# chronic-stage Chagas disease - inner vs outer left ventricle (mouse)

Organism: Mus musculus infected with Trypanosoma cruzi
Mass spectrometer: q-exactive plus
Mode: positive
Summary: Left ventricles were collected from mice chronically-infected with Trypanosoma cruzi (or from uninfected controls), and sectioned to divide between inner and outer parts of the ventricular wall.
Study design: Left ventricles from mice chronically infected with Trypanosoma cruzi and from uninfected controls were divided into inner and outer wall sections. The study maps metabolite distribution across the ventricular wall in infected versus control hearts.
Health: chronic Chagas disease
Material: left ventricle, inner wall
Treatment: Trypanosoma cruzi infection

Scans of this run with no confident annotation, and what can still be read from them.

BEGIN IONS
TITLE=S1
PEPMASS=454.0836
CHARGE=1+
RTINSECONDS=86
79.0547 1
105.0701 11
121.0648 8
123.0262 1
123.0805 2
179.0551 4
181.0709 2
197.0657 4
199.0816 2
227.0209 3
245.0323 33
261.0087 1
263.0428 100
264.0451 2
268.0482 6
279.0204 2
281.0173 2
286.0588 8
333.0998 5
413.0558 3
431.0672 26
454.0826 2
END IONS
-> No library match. Formula: undetermined. By mass alone: 121.0648 C8H9O+, 105.0701 C8H9+.

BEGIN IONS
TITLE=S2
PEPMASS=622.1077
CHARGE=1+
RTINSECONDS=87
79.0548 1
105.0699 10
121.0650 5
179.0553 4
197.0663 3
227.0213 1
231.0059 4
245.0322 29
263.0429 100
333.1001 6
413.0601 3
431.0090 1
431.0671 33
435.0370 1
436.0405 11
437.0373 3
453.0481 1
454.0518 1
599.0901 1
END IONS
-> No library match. Formula: undetermined. By mass alone: 121.0650 C8H9O+, 105.0699 C8H9+.

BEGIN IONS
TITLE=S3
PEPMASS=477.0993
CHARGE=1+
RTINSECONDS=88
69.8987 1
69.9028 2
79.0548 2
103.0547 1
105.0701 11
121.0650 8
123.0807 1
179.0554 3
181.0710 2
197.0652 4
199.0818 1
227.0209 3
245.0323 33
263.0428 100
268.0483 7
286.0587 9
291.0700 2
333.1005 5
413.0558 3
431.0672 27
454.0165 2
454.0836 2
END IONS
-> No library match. Ranked ion formulas (unconfirmed): C14H23N4NaO11P+, score 0.31; C18H25N2O9S2+, score 0.14. By mass alone: 121.0650 C8H9O+, 105.0701 C8H9+.
